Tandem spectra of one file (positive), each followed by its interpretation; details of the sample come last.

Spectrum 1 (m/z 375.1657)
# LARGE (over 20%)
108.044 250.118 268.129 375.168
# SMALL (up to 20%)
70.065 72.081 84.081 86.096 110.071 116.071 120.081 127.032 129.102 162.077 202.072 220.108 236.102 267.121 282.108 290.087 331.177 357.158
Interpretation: Tentative formulas, best first: C18H23N4O5+ (score 0.83, explains 83%). If right, neutral C18H22N4O5, [M+H]+. Assuming C18H23N4O5+: fragment formulas: 331.177 C17H23N4O3+, 268.129 C12H18N3O4+, 250.118 C12H16N3O3+, 236.102 C11H14N3O3+, 129.102 C6H13N2O+, 108.044 C6H6NO+, 86.096 C5H12N+, 84.081 C5H10N+, 72.081 C4H10N+, 70.065 C4H8N+. Retention time: 122 s.

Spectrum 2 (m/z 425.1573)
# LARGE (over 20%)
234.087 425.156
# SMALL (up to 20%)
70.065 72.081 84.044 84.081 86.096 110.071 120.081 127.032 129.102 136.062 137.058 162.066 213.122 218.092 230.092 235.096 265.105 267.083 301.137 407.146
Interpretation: Mass differences fit H2O to 407.146. Low-mass fragments fit 136.062 C5H6N5+, 129.102 C6H13N2O+, 120.081 C8H10N+, 110.071 C5H8N3+, 86.096 C5H12N+, 84.081 C5H10N+, 84.044 C4H6NO+, 72.081 C4H10N+, 70.065 C4H8N+. Retention time: 124 s.

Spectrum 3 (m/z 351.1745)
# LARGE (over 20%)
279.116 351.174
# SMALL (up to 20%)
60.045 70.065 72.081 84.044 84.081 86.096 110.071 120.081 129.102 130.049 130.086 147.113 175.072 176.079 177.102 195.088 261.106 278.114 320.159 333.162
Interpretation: Tentative formulas, best first: C18H27N2O3S+ (score 0.39, explains 77%). Low-mass fragments fit 147.113 C6H15N2O2+, 130.086 C6H12NO2+, 129.102 C6H13N2O+, 120.081 C8H10N+, 110.071 C5H8N3+, 86.096 C5H12N+, 84.081 C5H10N+, 84.044 C4H6NO+, 72.081 C4H10N+, 70.065 C4H8N+, 60.045 C2H6NO+. Retention time: 127 s.

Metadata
Source given for the study: environmental samples
Mass spectrometer: Q Exactive
Method: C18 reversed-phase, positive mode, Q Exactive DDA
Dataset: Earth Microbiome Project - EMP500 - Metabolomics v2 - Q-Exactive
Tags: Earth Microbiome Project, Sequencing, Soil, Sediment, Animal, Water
